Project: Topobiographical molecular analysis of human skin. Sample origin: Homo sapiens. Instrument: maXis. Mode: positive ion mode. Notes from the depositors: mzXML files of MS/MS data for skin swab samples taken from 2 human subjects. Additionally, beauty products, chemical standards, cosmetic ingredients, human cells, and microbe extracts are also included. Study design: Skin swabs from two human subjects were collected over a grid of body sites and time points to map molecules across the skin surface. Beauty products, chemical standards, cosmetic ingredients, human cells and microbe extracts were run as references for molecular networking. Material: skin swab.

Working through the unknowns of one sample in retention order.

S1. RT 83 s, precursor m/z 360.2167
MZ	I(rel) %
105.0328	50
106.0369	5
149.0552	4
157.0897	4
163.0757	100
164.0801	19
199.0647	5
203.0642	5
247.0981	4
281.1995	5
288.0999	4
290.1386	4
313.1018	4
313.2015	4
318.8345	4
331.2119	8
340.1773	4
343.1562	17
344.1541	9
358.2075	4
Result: Best ion formula, uncertain: C21H30NO4+. This ion alone may not settle the call. Confidence 0.67.
Fragment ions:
290.1386: C16H20NO4+ loss of C5H10
163.0757: C10H11O2+ loss of C11H19NO2
105.0328: C7H5O+

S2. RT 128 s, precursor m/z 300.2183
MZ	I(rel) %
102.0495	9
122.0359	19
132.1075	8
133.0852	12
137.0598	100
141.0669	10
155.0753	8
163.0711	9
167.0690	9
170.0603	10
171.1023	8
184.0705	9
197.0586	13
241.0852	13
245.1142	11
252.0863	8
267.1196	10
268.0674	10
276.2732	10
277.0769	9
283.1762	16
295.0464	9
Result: Best ion formula, uncertain: C16H30NO4+. Confidence 0.68.
Fragment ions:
171.1023: C9H15O3+ loss of C7H15NO
137.0598: C8H9O2+ loss of C8H21NO2

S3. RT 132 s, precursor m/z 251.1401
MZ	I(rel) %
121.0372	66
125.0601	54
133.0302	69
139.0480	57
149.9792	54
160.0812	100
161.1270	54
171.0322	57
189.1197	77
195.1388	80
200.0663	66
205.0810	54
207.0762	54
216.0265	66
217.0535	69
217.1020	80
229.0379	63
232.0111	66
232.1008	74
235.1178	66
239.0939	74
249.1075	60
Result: Best ion formula, uncertain: C13H19N2O3+. This scan alone may not settle the call.

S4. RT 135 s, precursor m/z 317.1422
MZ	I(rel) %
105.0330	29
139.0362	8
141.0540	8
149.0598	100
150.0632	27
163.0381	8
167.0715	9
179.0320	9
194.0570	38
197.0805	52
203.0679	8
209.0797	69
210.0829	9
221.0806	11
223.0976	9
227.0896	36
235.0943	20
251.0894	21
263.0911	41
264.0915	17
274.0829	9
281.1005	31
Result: Likely calcium adduct ion: CaC15H26O3Na+. Confidence 0.64.

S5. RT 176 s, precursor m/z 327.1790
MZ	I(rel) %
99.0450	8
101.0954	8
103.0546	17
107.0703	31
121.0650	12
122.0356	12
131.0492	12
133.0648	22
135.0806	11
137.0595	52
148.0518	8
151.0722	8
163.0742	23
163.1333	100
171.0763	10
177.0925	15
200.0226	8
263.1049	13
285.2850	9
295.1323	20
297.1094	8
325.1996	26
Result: Best ion formula, uncertain: C17H27O6+. This spectrum alone may not be enough to confirm it. Confidence 0.62.
Fragment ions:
163.1333: C8H19O3+ loss of C9H8O3
163.0742: C10H11O2+ loss of C7H16O4
137.0595: C8H9O2+ loss of C9H18O4
135.0806: C9H11O+ loss of C8H16O5
133.0648: C9H9O+ loss of C8H18O5
131.0492: C9H7O+ loss of C8H20O5
121.0650: C8H9O+
107.0703: C4H11O3+
103.0546: C8H7+
101.0954: C6H13O+
99.0450: C5H7O2+

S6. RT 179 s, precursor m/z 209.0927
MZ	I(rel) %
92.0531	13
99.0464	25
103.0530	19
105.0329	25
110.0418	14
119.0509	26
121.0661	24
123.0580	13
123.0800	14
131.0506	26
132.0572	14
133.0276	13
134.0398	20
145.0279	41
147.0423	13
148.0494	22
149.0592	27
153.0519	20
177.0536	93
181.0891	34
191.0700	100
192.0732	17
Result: Best ion formula, uncertain: C10H13N2O3+. This scan alone may not settle the call.

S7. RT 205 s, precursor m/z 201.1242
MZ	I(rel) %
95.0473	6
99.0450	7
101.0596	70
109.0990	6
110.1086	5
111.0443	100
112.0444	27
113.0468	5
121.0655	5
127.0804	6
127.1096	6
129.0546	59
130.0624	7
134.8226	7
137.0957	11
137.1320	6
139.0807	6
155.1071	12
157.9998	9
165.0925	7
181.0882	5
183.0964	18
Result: Best ion formula, uncertain: C9H17N2O3+. Confidence 0.53.
Fragment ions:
129.0546: C6H9O3+ loss of C3H8N2
127.1096: C8H15O+ loss of CH2N2O2
121.0655: C8H9O+ loss of CH8N2O2
111.0443: C6H7O2+ loss of C3H10N2O
109.0990: C8H13+ loss of CH4N2O3
101.0596: C5H9O2+ loss of C4H8N2O
99.0450: C5H7O2+ loss of C4H10N2O
95.0473: C6H7O+ loss of C3H10N2O2

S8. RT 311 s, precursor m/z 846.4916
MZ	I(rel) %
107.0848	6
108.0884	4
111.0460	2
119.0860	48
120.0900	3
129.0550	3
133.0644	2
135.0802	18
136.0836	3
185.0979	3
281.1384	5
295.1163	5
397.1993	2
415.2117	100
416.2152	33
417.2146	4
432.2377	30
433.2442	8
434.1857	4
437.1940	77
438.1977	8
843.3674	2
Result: [2M+NH4]+ of C27H30N2O2; a weak lead is Asimadoline, CN(C(=O)C(c1ccccc1)c1ccccc1)C(CN1CCC(O)C1)c1ccccc1 or something close to it. This ion alone may not settle the call. Confidence 0.58.
Fragment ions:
433.2442: C27H33N2O3+
295.1163: C16H15N4O2+
281.1384: C16H17N4O+
135.0802: C9H11O+
119.0860: C9H11+
107.0848: C8H11+

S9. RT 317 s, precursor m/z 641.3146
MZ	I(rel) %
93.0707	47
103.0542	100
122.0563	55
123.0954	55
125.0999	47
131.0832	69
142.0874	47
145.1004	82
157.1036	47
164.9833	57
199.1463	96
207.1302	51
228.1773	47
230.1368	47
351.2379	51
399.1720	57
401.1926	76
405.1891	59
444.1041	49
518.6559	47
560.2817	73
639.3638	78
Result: Best ion formula, uncertain: C30H50NaO13+. This ion alone may not settle the call.

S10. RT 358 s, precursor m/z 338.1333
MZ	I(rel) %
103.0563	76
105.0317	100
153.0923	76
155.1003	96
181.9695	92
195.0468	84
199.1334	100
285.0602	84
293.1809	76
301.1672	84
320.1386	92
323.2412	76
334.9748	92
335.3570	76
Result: Best ion formula, uncertain: C18H21NNaO4+. This ion alone may not settle the call.

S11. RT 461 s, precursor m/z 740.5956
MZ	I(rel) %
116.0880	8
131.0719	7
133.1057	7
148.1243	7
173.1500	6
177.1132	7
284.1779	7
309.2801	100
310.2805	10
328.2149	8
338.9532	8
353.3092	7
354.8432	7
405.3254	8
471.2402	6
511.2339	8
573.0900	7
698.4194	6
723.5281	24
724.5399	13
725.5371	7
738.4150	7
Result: Best ion formula, uncertain: C43H83NO6P+. This ion alone may not settle the call. Confidence 0.62.
Fragment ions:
309.2801: C20H37O2+

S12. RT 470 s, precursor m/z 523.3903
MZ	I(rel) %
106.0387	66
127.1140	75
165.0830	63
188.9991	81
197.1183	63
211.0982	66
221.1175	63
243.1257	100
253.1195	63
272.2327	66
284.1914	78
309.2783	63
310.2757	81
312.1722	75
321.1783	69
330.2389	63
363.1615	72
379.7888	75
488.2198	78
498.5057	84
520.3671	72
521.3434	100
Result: Best ion formula, uncertain: C29H56NaO6+. This ion alone may not settle the call.

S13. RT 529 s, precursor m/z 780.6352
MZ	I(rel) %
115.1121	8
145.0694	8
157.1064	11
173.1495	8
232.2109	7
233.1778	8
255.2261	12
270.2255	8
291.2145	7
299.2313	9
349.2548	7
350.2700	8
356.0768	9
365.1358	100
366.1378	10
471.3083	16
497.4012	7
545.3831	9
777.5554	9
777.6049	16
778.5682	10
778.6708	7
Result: Best ion formula, uncertain: C46H86NO8+.

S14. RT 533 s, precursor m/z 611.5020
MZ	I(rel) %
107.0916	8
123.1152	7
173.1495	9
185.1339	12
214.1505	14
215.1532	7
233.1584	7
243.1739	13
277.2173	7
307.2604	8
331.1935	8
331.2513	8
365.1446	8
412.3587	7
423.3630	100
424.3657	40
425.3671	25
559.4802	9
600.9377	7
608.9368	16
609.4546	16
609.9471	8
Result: Best ion formula, uncertain: C40H67O4+. Confidence 0.73.
Fragment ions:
423.3630: C30H47O+ loss of C10H20O3
307.2604: C20H35O2+
277.2173: C18H29O2+
243.1739: C17H23O+
123.1152: C9H15+

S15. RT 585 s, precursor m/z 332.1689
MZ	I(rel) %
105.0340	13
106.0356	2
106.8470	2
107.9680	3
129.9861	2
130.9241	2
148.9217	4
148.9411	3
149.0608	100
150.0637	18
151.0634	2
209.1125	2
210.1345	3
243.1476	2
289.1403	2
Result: Best ion formula, uncertain: C15H26NO7+. This spectrum alone may not be enough to confirm it. Confidence 0.58.
Fragment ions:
149.0608: C9H9O2+ loss of C6H17NO5
105.0340: C7H5O+
